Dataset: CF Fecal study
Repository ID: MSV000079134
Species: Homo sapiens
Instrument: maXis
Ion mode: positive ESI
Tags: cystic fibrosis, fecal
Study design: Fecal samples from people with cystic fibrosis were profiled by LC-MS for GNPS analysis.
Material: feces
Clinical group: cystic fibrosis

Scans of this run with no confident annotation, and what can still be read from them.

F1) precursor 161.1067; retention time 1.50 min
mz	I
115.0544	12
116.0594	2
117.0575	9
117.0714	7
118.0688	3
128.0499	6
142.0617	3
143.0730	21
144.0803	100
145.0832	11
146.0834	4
Likely Tryptamine, NCCc1c[nH]c2ccccc12 (C10H12N2, [M+H]+). Class: Indoles and derivatives.
Peaks:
- 144.0803 C10H10N+ loss of NH3
- 143.0730 C10H9N+•
- 115.0544 C9H7+ loss of CH6N2
Possible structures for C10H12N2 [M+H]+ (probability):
- Tryptamine, NCCc1c[nH]c2ccccc12: 0.83
- none of these: 0.17

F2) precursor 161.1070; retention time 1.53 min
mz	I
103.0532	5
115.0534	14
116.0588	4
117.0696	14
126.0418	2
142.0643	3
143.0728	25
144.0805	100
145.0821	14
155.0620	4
Likely Tryptamine, NCCc1c[nH]c2ccccc12 (C10H12N2, [M+H]+). Class: Indoles and derivatives.
Peaks:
- 144.0805 C10H10N+ loss of NH3
- 143.0728 C10H9N+•
- 117.0696 C9H9+ loss of CH4N2
- 115.0534 C9H7+ loss of CH6N2
- 103.0532 C8H7+ loss of C2H6N2
Possible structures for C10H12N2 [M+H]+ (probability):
- Tryptamine, NCCc1c[nH]c2ccccc12: 0.83
- none of these: 0.17

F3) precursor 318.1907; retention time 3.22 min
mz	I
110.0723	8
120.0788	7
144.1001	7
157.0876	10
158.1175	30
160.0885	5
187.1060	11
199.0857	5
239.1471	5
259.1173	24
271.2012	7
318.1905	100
Likely the lipid CAR 8:1;O2 (C15H27NO6, [M+H]+). This scan alone may not settle the call.
Peaks:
- 318.1905 C15H28NO6+ (precursor)
- 259.1173 C12H19O6+ loss of C3H9N
- 160.0885 C11H12O+•
- 158.1175 C8H16NO2+ loss of C7H12O4
- 157.0876 C11H11N+•

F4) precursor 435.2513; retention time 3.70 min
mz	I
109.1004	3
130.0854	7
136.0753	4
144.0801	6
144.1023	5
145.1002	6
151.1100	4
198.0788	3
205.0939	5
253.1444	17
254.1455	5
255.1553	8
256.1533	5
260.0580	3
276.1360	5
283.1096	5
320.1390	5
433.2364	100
Fragments with one fitting formula: 145.1002 C11H13+, 144.1023 C7H14NO2+, 144.0801 C10H10N+. No formula scored well. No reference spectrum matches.

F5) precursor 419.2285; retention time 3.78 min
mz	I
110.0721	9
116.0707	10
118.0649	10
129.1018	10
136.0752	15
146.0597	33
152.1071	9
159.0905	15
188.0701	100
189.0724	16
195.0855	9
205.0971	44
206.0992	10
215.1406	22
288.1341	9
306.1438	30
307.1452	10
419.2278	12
Ion C21H31N4O5+, likely [M+H]+ of C21H30N4O5; structure open.
Peaks:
- 419.2278 C21H31N4O5+ (precursor)
- 306.1438 C15H20N3O4+ loss of C6H11NO
- 288.1341 C15H18N3O3+ loss of C6H13NO2
- 215.1406 C13H17N3+•
- 205.0971 C11H13N2O2+
- 188.0701 C11H10NO2+
- 159.0905 C10H11N2+
- 152.1071 C9H14NO+
- 146.0597 C9H8NO+
- 136.0752 C8H10NO+
- 129.1018 C6H13N2O+
- 118.0649 C8H8N+
- 116.0707 C5H10NO2+
Possible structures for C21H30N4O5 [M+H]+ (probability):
- CCC(C)C(N)C(=O)NC(C(=O)NC(Cc1c[nH]c2ccccc12)C(=O)O)C(C)O: 0.07
- CC(C)CC(N)C(=O)NC(C(=O)NC(Cc1c[nH]c2ccccc12)C(=O)O)C(C)O: 0.04
- none of these: 0.89

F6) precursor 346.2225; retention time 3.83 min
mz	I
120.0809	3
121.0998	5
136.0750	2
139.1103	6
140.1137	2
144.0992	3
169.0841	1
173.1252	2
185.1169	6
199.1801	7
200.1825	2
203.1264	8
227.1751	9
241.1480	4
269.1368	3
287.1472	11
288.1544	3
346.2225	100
Tentatively the lipid CAR 10:1;O2 (C17H31NO6, [M+H]+).

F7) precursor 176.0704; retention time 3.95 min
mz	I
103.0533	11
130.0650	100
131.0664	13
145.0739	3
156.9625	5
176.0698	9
Likely Indole-3-acetic acid, O=C(O)Cc1c[nH]c2ccccc12 (C10H9NO2, [M+H]+). Class: Indoles and derivatives.
Peaks:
- 176.0698 C10H10NO2+ (precursor)
- 130.0650 C9H8N+ indolylmethyl (quinolinium)
- 103.0533 C8H7+ loss of C2H3NO2
Possible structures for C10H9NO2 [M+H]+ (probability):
- Indole-3-acetic acid, O=C(O)Cc1c[nH]c2ccccc12: 0.71
- none of these: 0.29

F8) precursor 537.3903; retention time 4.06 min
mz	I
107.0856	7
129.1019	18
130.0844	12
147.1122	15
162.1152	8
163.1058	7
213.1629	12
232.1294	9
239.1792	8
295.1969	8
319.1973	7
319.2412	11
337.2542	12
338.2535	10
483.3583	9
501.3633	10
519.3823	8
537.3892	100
Ion C30H53N2O6+, likely [M+H]+ of C30H52N2O6; structure open.
Peaks:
- 537.3892 C30H53N2O6+ (precursor)
- 483.3583 C30H47N2O3+ loss of 3 H2O
- 338.2535 C16H36NO6+ loss of C14H17N
- 239.1792 C18H23+
- 213.1629 C16H21+
- 162.1152 C10H14N2+•
- 147.1122 C6H15N2O2+
- 129.1019 C6H13N2O+
- 107.0856 C8H11+
Possible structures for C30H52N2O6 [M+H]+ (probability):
- CC(CCC(=O)NCCCCC(N)C(=O)O)C1CCC2C3C(O)C(O)C4CC(O)CCC4(C)C3CCC12C (in silico): 0.11
- Lys-CA, CC(CCC(=O)NC(CCCCN)C(=O)O)C1CCC2C3C(O)CC4CC(O)CCC4(C)C3CC(O)C12C: 0.08
- none of these: 0.81

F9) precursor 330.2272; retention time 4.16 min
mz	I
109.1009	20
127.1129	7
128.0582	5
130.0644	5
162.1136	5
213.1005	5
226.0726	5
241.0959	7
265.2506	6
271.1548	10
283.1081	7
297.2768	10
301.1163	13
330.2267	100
Tentative composition C17H32NO5+. This scan alone may not settle the call.

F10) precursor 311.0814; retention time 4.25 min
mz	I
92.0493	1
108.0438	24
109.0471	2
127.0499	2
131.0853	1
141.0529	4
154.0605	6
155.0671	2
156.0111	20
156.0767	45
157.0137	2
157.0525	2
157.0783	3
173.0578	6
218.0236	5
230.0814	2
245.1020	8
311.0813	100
Likely Sulfadimethoxine, COc1cc(NS(=O)(=O)c2ccc(N)cc2)nc(OC)n1 (C12H14N4O4S, [M+H]+). Class: Benzene and substituted derivatives.
Peaks:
- 311.0813 C12H15N4O4S+ (precursor)
- 245.1020 C12H13N4O2+ loss of H2O2S
- 218.0236 C6H8N3O4S+ from *S(=O)(=O)Nc1cc(OC)nc(OC)n1
- 173.0578 C9H7N3O+•
- 156.0767 C6H10N3O2+ from *Nc1cc(OC)nc(OC)n1
- 156.0111 C6H6NO2S+ from *S(=O)(=O)c1ccc(N)cc1
- 154.0605 C6H8N3O2+ from *Nc1cc(OC)nc(OC)n1
- 127.0499 C5H7N2O2+ loss of C7H8N2O2S
- 108.0438 C6H6NO+
Possible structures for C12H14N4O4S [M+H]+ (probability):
- Sulfadimethoxine, COc1cc(NS(=O)(=O)c2ccc(N)cc2)nc(OC)n1: 0.78
- sulphamoprine, COc1cc(OC)nc(NS(=O)(=O)c2ccc(N)cc2)n1: 0.09
- Sulfadoxine, COc1ncnc(NS(=O)(=O)c2ccc(N)cc2)c1OC: 0.05
- none of these: 0.08

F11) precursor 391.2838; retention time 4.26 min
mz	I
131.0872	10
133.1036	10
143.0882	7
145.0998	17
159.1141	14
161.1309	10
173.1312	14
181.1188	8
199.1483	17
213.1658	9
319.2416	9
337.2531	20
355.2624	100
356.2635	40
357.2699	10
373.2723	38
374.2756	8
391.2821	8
Composition C24H39O4+; not identified further. Class: Steroids and steroid derivatives. This scan alone may not settle the call.
Peaks:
- 391.2821 C24H39O4+ (precursor)
- 373.2723 C24H37O3+ loss of H2O
- 355.2624 C24H35O2+ loss of 2 H2O
- 337.2531 C24H33O+ loss of 3 H2O
- 319.2416 C24H31+ loss of H8O4
- 199.1483 C15H19+ loss of C9H20O4
- 173.1312 C13H17+

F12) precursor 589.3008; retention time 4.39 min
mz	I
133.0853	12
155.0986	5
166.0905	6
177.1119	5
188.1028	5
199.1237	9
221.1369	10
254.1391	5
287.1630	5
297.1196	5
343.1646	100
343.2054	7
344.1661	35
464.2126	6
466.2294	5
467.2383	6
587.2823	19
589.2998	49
Tentatively C=CC1=C(C)C(CC2=NC(=Cc3[nH]c(CC4NC(=O)C(C)=C4CC)c(C)c3CCC(=O)O)C(CCC(=O)O)=C2C)NC1=O (C33H40N4O6, [M+H]+). Class: Tetrapyrroles and derivatives.
Peaks:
- 589.2998 C33H41N4O6+ (precursor)
- 343.2054 C25H27O+
- 343.1646 C19H23N2O4+
- 297.1196 C12H17N4O5+
- 287.1630 C18H23O3+
- 254.1391 C13H20NO4+
- 199.1237 C13H15N2+
- 188.1028 C7H14N3O3+
Possible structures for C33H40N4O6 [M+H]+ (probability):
- C=CC1=C(C)C(CC2=NC(=Cc3[nH]c(CC4NC(=O)C(C)=C4CC)c(C)c3CCC(=O)O)C(CCC(=O)O)=C2C)NC1=O: 0.53
- none of these: 0.47

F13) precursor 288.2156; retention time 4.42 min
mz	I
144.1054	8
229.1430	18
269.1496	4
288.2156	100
Composition C15H30NO4+; not identified further. This scan alone may not settle the call.
Peaks:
- 288.2156 C15H30NO4+ (precursor)
- 229.1430 C12H21O4+ loss of C3H9N

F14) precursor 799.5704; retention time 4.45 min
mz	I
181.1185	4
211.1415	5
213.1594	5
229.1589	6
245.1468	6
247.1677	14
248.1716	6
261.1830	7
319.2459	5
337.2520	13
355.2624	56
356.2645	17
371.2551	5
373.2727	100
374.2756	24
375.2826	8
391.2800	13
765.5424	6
Tentative composition C48H79O9+. Another ion of the same compound would help confirm this.
Peaks:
- 373.2727 C24H37O3+
- 355.2624 C24H35O2+
- 337.2520 C24H33O+
- 319.2459 C17H35O5+
- 261.1830 C17H25O2+
- 247.1677 C16H23O2+
- 229.1589 C16H21O+

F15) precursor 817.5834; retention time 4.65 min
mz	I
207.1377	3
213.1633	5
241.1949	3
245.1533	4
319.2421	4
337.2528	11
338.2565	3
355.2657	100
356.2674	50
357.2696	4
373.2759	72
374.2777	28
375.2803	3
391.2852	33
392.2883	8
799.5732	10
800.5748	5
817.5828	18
Composition C48H81O10+; not identified further.
